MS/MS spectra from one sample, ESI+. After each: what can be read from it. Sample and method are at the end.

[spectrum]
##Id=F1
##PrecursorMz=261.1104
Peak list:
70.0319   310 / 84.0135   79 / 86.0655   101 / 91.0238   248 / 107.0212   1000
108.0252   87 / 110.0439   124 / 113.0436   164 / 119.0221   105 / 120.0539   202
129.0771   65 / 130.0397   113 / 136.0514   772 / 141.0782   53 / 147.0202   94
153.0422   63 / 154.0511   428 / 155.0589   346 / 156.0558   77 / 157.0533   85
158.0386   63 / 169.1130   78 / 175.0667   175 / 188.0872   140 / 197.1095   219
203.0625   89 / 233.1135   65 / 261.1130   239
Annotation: Small ions: 156.0558 C9H6N3+, 130.0397 C7H4N3+. tR 1.3 min.

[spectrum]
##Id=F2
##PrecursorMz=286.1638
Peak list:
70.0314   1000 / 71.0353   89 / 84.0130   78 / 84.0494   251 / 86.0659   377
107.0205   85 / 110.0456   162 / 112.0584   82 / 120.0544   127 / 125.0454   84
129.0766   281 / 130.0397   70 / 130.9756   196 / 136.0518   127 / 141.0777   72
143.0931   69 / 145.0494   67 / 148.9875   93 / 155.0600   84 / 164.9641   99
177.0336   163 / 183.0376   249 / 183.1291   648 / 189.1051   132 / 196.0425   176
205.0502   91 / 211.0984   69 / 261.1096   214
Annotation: Small ions: 145.0494 C6H9O4+, 143.0931 C5H11N4O+. tR 1.4 min.

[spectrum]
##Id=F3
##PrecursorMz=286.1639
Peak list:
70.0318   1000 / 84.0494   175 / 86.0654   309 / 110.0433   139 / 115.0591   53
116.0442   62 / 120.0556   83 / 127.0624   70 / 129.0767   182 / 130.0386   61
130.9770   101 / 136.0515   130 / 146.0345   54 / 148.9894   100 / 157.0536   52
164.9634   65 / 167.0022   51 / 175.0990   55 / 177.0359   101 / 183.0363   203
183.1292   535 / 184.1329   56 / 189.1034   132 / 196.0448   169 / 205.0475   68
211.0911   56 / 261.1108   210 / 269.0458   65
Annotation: Small ions: 146.0345 C7H4N3O+, 120.0556 C6H6N3+. tR 1.4 min.

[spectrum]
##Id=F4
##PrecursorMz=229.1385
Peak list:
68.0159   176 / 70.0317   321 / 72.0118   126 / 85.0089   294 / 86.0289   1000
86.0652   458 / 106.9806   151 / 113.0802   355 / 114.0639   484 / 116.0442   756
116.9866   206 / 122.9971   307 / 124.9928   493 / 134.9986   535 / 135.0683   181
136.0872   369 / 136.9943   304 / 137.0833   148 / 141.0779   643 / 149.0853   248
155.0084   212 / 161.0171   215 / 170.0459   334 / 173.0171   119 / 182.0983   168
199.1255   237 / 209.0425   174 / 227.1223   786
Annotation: No confident match or formula. tR 1.4 min.

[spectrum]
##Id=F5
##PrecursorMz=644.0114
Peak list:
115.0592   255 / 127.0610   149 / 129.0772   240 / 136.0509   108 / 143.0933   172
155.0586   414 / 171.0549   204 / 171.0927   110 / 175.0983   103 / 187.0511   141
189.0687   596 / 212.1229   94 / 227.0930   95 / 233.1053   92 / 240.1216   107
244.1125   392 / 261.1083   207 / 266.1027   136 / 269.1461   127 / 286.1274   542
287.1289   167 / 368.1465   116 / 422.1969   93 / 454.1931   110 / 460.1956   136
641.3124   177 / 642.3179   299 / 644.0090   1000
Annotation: Tentative composition C21H20BrN9NaO5S2+. Confidence 0.54. tR 1.5 min.
Peaks:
644.0090 precursor
368.1465 C17H18N7O3+
233.1053 C14H14N2Na+
189.0687 C7H13N2O2S+
175.0983 C9H11N4+
155.0586 C8H8N2Na+
143.0933 C5H11N4O+
136.0509 C6H6N3O+
129.0772 C4H9N4O+
127.0610 C4H7N4O+

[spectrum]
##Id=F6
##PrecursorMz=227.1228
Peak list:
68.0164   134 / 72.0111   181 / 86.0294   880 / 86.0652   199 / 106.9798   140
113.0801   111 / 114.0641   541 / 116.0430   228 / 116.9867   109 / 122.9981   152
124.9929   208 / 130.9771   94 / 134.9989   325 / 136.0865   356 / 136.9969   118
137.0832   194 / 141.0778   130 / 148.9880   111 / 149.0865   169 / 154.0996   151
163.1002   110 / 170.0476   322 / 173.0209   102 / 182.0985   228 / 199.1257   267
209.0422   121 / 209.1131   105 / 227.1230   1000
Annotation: The ion at 114.0641 would be the monomer if this is a proton-bound dimer. tR 1.5 min.

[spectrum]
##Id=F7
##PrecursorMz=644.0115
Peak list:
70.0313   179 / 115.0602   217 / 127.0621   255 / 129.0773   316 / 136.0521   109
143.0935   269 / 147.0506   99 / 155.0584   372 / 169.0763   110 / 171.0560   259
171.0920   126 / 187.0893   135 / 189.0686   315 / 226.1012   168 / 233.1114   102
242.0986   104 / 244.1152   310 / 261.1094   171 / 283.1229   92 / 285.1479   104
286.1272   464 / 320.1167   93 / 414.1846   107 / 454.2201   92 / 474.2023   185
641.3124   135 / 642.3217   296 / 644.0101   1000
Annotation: Small ions: 171.0920 C11H11N2+, 169.0763 C11H9N2+. tR 1.5 min.

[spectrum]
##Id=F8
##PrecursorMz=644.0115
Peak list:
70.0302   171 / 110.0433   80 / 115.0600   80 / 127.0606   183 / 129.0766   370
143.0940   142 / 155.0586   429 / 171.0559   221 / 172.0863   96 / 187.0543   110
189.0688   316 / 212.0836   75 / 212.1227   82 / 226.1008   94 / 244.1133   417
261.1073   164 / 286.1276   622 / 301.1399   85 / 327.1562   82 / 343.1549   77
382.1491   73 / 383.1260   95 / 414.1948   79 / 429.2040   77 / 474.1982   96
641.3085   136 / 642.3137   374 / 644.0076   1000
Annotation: Tentative composition C21H20BrN9NaO5S2+. Confidence 0.52. tR 1.5 min.
Peaks:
644.0076 precursor
382.1491 C18H17N9Na+
327.1562 C16H19N6O2+
261.1073 C9H14N6NaO2+
189.0688 C7H13N2O2S+
172.0863 C10H10N3+
155.0586 C8H8N2Na+
129.0766 C4H9N4O+

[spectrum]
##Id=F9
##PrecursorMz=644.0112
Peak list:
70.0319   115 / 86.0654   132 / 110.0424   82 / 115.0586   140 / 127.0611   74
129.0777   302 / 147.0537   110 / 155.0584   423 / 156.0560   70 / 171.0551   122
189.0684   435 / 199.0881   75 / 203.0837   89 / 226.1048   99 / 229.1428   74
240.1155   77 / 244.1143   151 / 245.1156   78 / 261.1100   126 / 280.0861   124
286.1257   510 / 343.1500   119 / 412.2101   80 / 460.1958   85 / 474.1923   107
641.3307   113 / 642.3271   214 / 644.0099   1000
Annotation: Small ions: 156.0560 C9H6N3+. tR 1.5 min.

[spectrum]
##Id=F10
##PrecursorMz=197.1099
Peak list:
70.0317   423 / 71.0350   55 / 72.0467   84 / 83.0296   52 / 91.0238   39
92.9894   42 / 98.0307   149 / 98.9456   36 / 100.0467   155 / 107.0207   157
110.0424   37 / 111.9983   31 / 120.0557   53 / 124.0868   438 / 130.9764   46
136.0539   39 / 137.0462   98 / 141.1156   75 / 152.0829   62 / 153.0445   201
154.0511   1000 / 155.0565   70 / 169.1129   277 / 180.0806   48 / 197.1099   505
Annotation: Unknown. tR 1.5 min.

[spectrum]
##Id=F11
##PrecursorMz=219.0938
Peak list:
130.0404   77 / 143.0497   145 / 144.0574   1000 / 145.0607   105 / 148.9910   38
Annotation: Reads as inorganic or metal-containing ion. A better scan would help confirm this. Confidence 0.73. tR 1.7 min.

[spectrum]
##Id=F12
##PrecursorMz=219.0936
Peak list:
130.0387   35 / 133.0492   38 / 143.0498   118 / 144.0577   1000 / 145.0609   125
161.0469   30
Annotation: Reads as inorganic or metal-containing ion. A better scan would help confirm this. Confidence 0.77. tR 1.8 min.

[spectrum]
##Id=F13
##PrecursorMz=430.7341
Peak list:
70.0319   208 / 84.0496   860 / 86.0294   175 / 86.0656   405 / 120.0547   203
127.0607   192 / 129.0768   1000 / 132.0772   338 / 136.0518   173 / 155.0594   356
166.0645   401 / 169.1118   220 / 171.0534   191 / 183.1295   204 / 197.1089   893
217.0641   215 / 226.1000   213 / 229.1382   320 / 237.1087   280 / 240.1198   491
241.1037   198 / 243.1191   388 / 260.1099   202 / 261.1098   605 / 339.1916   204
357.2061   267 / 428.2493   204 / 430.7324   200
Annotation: Not annotated. tR 1.8 min.

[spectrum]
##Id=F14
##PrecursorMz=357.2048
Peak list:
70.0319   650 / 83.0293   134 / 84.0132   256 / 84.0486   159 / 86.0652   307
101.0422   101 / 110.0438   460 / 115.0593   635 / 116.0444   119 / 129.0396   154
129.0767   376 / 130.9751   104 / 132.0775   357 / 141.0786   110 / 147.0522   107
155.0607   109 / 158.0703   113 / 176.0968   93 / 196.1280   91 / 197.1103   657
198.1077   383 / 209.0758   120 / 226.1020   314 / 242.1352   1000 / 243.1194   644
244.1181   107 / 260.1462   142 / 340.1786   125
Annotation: Neutral losses: NH3 to 340.1786. Small ions: 155.0607 C10H7N2+. tR 1.9 min.

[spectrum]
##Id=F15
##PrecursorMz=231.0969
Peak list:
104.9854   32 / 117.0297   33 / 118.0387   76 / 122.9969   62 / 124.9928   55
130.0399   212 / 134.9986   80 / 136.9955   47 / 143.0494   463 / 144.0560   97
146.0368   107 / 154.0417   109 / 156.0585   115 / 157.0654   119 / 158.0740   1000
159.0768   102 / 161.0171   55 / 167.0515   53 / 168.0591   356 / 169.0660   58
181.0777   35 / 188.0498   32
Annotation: Small ions: 130.0399 C7H4N3+. tR 1.9 min.

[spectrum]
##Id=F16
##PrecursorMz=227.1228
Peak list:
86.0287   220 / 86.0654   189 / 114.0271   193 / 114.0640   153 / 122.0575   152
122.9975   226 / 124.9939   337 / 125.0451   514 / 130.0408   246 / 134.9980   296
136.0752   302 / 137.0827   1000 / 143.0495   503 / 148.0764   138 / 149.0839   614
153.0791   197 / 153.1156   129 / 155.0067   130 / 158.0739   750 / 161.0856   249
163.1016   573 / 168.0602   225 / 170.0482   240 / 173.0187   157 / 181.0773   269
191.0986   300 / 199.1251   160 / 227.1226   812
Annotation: Small ions: 136.0752 C8H10NO+. Commonly read as 136.0752 (tyrosine immonium), though other structures fit. tR 2.0 min.

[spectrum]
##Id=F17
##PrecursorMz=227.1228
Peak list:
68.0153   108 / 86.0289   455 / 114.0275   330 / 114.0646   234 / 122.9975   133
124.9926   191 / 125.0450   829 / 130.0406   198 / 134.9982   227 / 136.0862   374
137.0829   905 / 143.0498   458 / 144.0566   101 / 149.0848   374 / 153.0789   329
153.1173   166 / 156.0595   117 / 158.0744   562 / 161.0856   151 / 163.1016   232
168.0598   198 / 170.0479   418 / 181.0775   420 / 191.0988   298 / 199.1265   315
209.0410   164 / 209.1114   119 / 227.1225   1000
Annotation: Neutral losses: H2O to 209.1114, CO to 199.1265. tR 2.0 min.

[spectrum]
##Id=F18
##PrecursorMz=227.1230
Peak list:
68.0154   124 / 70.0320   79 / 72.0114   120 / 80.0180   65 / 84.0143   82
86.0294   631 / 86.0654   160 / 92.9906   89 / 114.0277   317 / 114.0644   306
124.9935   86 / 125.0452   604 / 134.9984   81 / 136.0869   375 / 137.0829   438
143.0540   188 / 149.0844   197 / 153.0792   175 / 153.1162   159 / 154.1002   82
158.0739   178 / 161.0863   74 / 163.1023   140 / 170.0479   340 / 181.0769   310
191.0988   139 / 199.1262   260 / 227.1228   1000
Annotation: Unknown. tR 2.0 min.

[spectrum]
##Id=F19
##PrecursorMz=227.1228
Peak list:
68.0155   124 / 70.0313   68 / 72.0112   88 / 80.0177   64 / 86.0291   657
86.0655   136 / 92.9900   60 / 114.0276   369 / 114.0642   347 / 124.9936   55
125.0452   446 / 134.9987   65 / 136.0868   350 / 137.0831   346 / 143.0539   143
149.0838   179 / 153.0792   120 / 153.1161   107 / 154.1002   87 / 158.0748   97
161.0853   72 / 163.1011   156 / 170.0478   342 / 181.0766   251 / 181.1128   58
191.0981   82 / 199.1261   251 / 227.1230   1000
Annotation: The ion at 114.0642 would be the monomer if this is a proton-bound dimer. tR 2.1 min.

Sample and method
Source given for the study: Skin microbe isolates
Acquired on: impact HD
Study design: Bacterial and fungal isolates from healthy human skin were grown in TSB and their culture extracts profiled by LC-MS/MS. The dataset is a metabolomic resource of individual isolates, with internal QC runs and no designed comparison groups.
Sample: extract: SPE HLB, 100% MeOH elution; material: culture extract of skin isolate; setting: human skin isolate; medium: TSB
Project: Human Skin Microbiome Isolates
